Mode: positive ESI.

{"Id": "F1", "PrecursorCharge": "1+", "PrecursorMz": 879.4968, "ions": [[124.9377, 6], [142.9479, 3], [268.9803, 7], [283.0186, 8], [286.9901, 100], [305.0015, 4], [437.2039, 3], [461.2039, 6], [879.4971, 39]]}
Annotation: C45H77NaO13P+; most likely C45H77O13P as [M+Na]+. No structure assigned. Class: Glycerophospholipids. This scan alone may not settle the call. Estimated probability 0.84. Retention 7.7 min. CE 40.
Peaks: 283.0186 = C6H13NaO9P+ | 879.4971 = C45H77NaO13P+ (precursor)

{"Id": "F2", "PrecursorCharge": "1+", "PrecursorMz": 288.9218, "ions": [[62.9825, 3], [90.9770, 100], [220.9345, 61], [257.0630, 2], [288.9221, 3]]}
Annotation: Reads as inorganic or metal-containing ion. Estimated probability 0.80. Retention 7.7 min. CE 40.

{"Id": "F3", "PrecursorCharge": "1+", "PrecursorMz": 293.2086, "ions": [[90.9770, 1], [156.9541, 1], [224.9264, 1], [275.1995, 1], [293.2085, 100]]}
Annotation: Tentative composition C16H30NaO3+. Another ion of the same compound would help confirm this. Retention 7.7 min. CE 40.

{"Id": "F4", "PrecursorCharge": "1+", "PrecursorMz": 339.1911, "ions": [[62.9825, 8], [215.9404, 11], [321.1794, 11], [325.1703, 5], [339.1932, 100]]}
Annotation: Tentative composition C20H28NaO3+. Another ion of the same compound would help confirm this. The spectrum may be mixed. Retention 7.7 min. CE 40.

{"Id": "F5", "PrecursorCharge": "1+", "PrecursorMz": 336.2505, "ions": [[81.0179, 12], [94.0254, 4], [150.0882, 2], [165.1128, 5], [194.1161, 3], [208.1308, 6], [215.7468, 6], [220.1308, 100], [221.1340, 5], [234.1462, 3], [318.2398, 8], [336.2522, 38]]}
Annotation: Ranked ion formulas (unconfirmed): C15H34N3O5+ (81% of fragment height). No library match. Retention 7.7 min. CE 40.

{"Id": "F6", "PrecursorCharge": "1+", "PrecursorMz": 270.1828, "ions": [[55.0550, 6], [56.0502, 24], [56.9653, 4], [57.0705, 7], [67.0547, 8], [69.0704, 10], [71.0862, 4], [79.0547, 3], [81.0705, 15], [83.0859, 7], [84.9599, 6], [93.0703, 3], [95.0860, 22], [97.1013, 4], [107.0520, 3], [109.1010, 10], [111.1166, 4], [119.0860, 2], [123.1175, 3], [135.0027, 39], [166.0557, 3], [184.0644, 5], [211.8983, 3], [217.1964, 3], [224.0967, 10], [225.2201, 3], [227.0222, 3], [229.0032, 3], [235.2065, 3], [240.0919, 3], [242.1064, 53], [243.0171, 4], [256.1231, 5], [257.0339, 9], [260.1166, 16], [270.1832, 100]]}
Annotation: Composition C16H25NNaO+; not identified further. Another ion of the same compound would help confirm this. Retention 7.7 min. CE 40.

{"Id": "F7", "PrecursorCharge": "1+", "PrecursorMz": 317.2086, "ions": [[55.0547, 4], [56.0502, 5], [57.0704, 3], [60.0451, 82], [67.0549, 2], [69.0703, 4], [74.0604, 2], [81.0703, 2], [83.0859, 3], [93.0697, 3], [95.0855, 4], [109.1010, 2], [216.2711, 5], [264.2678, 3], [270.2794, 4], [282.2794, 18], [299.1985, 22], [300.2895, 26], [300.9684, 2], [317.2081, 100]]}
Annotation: Composition C18H30NaO3+; not identified further. Another ion of the same compound would help confirm this. Some main peaks are unassigned, so the spectrum may be mixed. Retention 7.7 min. CE 40.

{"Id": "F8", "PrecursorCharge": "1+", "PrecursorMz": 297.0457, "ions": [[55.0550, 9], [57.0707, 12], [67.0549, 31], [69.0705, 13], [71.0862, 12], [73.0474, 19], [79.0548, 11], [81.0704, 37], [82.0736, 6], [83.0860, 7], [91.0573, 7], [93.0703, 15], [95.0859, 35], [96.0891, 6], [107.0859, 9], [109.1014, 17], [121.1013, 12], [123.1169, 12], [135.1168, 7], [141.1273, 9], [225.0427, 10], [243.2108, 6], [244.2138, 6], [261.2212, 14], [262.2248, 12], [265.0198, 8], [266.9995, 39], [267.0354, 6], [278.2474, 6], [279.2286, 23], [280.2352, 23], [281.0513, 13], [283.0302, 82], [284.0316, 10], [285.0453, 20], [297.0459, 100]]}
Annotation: Ranked ion formulas (unconfirmed): C9H13O11+ (73% of fragment height). Under C9H13O11+: assigned ions: 283.0302 C8H11O11+, 267.0354 C8H11O10+, 266.9995 C7H7O11+, 265.0198 C8H9O10+, 79.0548 C6H7+, 69.0705 C5H9+, 67.0549 C5H7+, 57.0707 C4H9+, 55.0550 C4H7+. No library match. The spectrum may be mixed. Retention 7.7 min. CE 40.

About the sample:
Organism: Triticum aestivum
MS platform: Thermo Q Exactive HF-X Orbitrap
Extract: 80% methanol
Method: positive polarity, C18
Material: grain
Strain: Zhoumai 22
This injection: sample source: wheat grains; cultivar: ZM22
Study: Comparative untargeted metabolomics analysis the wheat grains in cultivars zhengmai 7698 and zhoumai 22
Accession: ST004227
